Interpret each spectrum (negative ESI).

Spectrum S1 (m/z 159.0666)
strong (>30%): 65.0133 [C3HN2- loss of C5H6N2] 106.0398 [C5H4N3- loss of C3H3N] 132.0557 [C7H6N3- loss of HCN] 159.0665 [C8H7N4- precursor]
medium (5-30%): 78.9176 89.0133 90.0085 [C4N3- loss of C4H7N] 91.0290 [C5H3N2- loss of C3H4N2] 93.0526 97.0648 113.0959 115.0753 118.0398 [C6H4N3- loss of C2H3N] 119.0479 [C6H5N3-•]
Annotation: Ion C8H7N4-, likely [M-H]- of C8H8N4; structure open. Estimated probability 0.85. Observed at 5.7 min. CE 35.

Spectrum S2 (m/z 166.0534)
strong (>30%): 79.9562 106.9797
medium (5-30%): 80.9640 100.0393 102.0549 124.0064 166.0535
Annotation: Likely inorganic or metal-containing ion. This scan alone may not settle the call. Estimated probability 0.78. The spectrum may be mixed. Observed at 6.0 min. CE 35.

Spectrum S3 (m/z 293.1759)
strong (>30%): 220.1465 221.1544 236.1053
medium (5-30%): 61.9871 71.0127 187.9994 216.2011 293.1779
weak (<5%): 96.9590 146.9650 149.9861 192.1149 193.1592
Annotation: Composition C17H25O4-; not identified further. This scan alone may not settle the call. Observed at 5.8 min. CE 35.

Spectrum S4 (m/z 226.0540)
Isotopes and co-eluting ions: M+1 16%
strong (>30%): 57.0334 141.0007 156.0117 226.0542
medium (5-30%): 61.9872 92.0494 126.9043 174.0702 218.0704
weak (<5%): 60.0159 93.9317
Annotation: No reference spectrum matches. No formula scored well. Small ions: 92.0494 C6H6N-, 57.0334 C3H5O-. Observed at 6.0 min. CE 35.

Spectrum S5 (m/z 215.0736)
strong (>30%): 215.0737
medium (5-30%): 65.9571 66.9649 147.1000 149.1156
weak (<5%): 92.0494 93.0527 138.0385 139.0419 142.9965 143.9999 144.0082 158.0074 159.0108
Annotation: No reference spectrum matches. No formula scored well. The spectrum may be mixed. Observed at 6.1 min. CE 35.

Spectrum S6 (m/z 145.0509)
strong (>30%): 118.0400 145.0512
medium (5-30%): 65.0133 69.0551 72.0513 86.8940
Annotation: Ion formula probably C6H9O4-. This scan alone may not settle the call. Some main peaks are unassigned, so the spectrum may be mixed. Observed at 5.8 min. CE 35.

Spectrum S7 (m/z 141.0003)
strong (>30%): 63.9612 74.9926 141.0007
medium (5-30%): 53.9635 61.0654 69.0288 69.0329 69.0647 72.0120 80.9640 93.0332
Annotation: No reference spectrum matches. No formula scored well. Small ions: 93.0332 C6H5O-. Observed at 5.6 min. CE 35.

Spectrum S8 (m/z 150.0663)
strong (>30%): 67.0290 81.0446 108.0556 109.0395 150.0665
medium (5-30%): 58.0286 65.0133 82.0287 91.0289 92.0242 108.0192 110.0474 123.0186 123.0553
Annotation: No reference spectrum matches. No formula scored well. Losses from the precursor: HCN to 123.0553, C2H2O to 108.0556, C3H6 to 108.0192. Small ions: 123.0553 C6H7N2O-, 109.0395 C5H5N2O-, 108.0556 C5H6N3-, 108.0192 C4H2N3O-, 92.0242 C4H2N3-, 91.0289 C5H3N2-, 82.0287 C4H4NO-, 81.0446 C4H5N2-, 67.0290 C3H3N2-, 58.0286 C2H4NO-. Observed at 6.1 min. CE 35.

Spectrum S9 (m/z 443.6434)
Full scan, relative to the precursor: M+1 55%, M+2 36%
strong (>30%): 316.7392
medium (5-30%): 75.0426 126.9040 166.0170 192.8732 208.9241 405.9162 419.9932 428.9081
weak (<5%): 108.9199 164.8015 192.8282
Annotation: Likely inorganic or metal-containing ion. Estimated probability 0.65. Observed at 5.6 min. CE 35.

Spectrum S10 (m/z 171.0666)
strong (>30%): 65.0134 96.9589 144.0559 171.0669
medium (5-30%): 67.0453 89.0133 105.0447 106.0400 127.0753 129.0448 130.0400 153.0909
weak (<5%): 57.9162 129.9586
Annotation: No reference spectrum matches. No formula scored well. Losses from the precursor: CO2 to 127.0753. Small ions: 130.0400 C7H4N3-, 129.0448 C8H5N2-, 127.0753 C7H11O2-. Observed at 5.9 min. CE 35.

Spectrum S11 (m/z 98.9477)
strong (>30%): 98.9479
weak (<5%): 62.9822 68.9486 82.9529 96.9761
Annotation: Likely inorganic or metal-containing ion. Estimated probability 0.65. Observed at 5.6 min. CE 35.

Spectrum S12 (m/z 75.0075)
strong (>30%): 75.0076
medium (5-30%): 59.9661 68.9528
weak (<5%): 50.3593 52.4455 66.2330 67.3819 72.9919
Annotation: Likely inorganic or metal-containing ion. This scan alone may not settle the call. Estimated probability 0.78. Observed at 5.9 min. CE 35.

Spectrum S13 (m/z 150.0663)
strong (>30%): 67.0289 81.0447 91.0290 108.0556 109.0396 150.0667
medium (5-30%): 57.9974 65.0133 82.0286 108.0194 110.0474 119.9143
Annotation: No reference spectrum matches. No formula scored well. Losses from the precursor: C2H2O to 108.0556. Small ions: 109.0396 C5H5N2O-, 108.0556 C5H6N3-, 108.0194 C4H2N3O-, 91.0290 C5H3N2-, 82.0286 C4H4NO-, 81.0447 C4H5N2-, 67.0289 C3H3N2-. Observed at 5.7 min. CE 35.

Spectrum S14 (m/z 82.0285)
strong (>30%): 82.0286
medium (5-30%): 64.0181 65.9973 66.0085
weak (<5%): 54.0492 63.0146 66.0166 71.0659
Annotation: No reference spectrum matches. No formula scored well. Losses from the precursor: H2O to 64.0181. Small ions: 64.0181 C4H2N-. The spectrum may be mixed. Observed at 5.8 min. CE 35.

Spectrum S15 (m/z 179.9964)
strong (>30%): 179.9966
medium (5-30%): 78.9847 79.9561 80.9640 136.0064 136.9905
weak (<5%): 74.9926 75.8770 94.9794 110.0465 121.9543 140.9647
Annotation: Likely inorganic or metal-containing ion. Estimated probability 0.80. Observed at 5.9 min. CE 35.

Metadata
MS platform: Q Exactive
Preparation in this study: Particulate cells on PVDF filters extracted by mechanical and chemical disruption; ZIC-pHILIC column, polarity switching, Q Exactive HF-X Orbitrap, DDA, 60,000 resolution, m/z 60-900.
Method: HILIC negative mode DDA
Material: standard mix of compounds in water
Run type: standard
Run details: sample source: Standards; chromatography: HILIC; SeQuant ZIC- pHILIC (150 x 2.1mm,5um)
Project: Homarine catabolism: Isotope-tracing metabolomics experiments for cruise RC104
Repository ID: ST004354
